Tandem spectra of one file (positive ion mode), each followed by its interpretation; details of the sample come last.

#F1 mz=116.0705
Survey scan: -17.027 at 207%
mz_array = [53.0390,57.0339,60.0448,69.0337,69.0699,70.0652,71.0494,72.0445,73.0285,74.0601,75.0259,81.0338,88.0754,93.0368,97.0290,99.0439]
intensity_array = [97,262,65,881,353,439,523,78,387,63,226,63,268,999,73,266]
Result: Best ion formula, uncertain: C5H10NO2+. Elutes at 0.7 min. CE 40.
Annotated peaks: 53.0390 C4H5+ loss of CH5NO2; 57.0339 C3H5O+ loss of C2H5NO; 60.0448 C2H6NO+ loss of C3H4O; 69.0337 C4H5O+ loss of CH5NO; 70.0652 C4H8N+ loss of CH2O2; 71.0494 C4H7O+ loss of CH3NO; 72.0445 C3H6NO+ loss of C2H4O; 73.0285 C3H5O2+ loss of C2H5N; 74.0601 C3H8NO+ loss of C2H2O; 81.0338 C5H5O+ loss of H2O + NH3; 88.0754 C4H10NO+ loss of CO; 99.0439 C5H7O2+ loss of NH3

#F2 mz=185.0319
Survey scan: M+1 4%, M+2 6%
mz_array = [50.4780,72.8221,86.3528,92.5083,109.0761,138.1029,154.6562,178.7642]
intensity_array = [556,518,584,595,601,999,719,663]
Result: The ion is C5H10KN2O3+. Another ion of the same compound would help confirm this. Some main peaks are unassigned, so the spectrum may be mixed. Elutes at 0.8 min. CE 40.

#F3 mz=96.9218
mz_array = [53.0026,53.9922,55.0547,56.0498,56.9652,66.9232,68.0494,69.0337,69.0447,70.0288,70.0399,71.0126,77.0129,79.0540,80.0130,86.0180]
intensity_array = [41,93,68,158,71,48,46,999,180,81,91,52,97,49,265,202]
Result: No confident formula. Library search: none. The spectrum may be mixed. Elutes at 0.8 min. CE 40.

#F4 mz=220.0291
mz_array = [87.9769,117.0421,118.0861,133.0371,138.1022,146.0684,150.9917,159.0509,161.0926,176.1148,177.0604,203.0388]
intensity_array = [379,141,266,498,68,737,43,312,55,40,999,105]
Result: No confident formula. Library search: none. Elutes at 0.8 min. CE 40.

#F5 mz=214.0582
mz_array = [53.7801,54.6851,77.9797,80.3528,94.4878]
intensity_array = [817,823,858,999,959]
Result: The ion is C6H13KN3O3+. Another ion of the same compound would help confirm this. Some main peaks are unassigned, so the spectrum may be mixed. Elutes at 0.8 min. CE 40.

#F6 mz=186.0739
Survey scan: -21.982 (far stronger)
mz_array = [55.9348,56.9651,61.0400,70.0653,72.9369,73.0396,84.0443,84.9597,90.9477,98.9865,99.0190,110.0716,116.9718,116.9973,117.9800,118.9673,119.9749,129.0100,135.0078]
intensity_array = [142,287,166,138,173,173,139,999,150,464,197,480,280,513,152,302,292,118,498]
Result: No confident formula. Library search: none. Elutes at 0.8 min. CE 40.

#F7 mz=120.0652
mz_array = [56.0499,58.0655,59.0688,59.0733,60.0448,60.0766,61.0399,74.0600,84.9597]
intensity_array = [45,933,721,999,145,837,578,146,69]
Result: No confident formula. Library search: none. The spectrum may be mixed. Elutes at 0.8 min. CE 40.

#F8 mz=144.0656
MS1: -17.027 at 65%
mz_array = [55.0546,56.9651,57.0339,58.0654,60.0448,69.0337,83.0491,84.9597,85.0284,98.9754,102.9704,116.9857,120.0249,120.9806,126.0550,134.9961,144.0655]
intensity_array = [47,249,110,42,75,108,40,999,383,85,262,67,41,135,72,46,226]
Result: The ion is C6H10NO3+. Another ion of the same compound would help confirm this. Some main peaks are unassigned, so the spectrum may be mixed. Elutes at 0.8 min. CE 40.

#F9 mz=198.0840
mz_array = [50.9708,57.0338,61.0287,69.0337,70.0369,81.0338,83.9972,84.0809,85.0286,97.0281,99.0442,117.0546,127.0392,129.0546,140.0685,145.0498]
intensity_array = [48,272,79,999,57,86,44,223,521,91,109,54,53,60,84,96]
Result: [M+Na]+ of C6H13N3O3; a weak lead is Citrulline, NC(=O)NCCCC(N)C(=O)O or something close to it. Likely class: Carboxylic acids and derivatives. Another ion of the same compound would help confirm this. The spectrum may be mixed. Elutes at 0.8 min. CE 40.
Annotated peaks: 57.0338 C3H5O+; 61.0287 C2H5O2+; 69.0337 C4H5O+; 81.0338 C5H5O+; 84.0809 C5H10N+; 85.0286 C4H5O2+; 97.0281 C5H5O2+; 99.0442 C5H7O2+ loss of CH6N3NaO; 117.0546 C5H9O3+ loss of CH4N3Na; 140.0685 C5H11NNaO2+ loss of CH2N2O

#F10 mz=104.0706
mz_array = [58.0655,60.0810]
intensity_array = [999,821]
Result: C4H10NO2+; most likely C4H9NO2 as [M+H]+. No structure assigned. The spectrum may be mixed. Elutes at 0.8 min. CE 40.
Annotated peaks: 58.0655 C3H8N+ loss of CH2O2; 60.0810 C3H10N+ loss of CO2

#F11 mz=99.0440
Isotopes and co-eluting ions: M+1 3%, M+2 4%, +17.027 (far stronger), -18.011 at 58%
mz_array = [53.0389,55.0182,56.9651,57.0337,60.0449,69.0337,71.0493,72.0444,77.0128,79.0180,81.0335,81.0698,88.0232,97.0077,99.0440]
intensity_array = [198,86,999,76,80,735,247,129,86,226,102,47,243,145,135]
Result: Best ion formula, uncertain: C5H7O2+. May be an in-source fragment. Elutes at 0.8 min. CE 40.

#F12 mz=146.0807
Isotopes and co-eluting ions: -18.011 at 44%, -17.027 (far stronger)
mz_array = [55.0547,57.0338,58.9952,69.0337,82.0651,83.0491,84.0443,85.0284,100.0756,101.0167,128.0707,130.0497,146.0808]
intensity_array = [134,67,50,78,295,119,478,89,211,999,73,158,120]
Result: The ion is C6H12NO3+. Elutes at 0.8 min. CE 40.
Annotated peaks: 55.0547 C4H7+ loss of C2H5NO3; 57.0338 C3H5O+ loss of C3H7NO2; 69.0337 C4H5O+ loss of C2H7NO2; 82.0651 C5H8N+ loss of CH2O2 + H2O; 83.0491 C5H7O+ loss of CH5NO2; 84.0443 C4H6NO+ loss of C2H6O2; 85.0284 C4H5O2+ loss of C2H7NO; 100.0756 C5H10NO+ loss of CH2O2; 128.0707 C6H10NO2+ loss of H2O; 130.0497 C5H8NO3+ loss of CH4; 146.0808 precursor

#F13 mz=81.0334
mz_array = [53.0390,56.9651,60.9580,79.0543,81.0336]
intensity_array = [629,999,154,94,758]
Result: Mass differences fit CO to 53.0390. No confident formula. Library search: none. Elutes at 0.8 min. CE 40.

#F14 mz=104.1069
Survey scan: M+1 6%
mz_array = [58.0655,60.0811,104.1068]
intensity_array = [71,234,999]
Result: C5H14NO, seen as [M]+; assigned to Choline, C[N+](C)(C)CCO. Likely class: Organonitrogen compounds. Elutes at 0.9 min. CE 40.
Annotated peaks: 58.0655 C3H8N+ dimethyliminium; 60.0811 C3H10N+ protonated trimethylamine; 104.1068 precursor
Candidates for C5H14NO [M]+, with the chance of each: Choline, C[N+](C)(C)CCO, p=93%; something else, p=7%

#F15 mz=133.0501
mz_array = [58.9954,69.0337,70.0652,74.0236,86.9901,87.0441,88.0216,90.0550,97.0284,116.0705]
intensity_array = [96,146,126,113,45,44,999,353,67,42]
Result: Mass differences fit CH2O2 + H2O to 69.0337. No confident formula. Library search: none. Elutes at 0.9 min. CE 40.

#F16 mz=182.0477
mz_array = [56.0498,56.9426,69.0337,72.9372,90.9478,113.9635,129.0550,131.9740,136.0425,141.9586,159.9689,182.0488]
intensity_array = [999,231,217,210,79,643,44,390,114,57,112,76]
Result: Tentatively methionine sulfone, CS(=O)(=O)CCC(N)C(=O)O (C5H11NO4S, [M+H]+). Some main peaks are unassigned, so the spectrum may be mixed. The spectrum may be mixed. Elutes at 0.9 min. CE 40.

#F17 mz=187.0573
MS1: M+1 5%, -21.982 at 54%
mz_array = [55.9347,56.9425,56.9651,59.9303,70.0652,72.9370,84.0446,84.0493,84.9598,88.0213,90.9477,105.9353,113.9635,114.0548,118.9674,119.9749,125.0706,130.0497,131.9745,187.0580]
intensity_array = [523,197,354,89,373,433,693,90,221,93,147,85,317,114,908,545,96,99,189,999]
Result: No confident formula. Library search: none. Elutes at 0.9 min. CE 40.

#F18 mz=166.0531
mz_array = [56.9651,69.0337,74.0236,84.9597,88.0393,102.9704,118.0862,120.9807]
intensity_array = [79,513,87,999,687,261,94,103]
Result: The ion is C5H12NO3S+. Some main peaks are unassigned, so the spectrum may be mixed. Elutes at 0.9 min. CE 40.

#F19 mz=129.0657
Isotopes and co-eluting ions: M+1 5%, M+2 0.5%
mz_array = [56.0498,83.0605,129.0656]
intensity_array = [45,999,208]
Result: C5H9N2O2+; most likely C5H8N2O2 as [M+H]+. No structure assigned. Likely class: Carboxylic acids and derivatives. Elutes at 0.9 min. CE 40.
Annotated peaks: 56.0498 C3H6N+ loss of C2H3NO2; 83.0605 C4H7N2+ loss of CH2O2; 129.0656 precursor

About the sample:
Source: Canis lupus familiaris
Acquired on: Thermo Q Exactive Orbitrap
This injection: material: serum; chromatography: Reversed phase; ACE Excel 2 C18-PFP (100 x 2.1mm, 2um)
Data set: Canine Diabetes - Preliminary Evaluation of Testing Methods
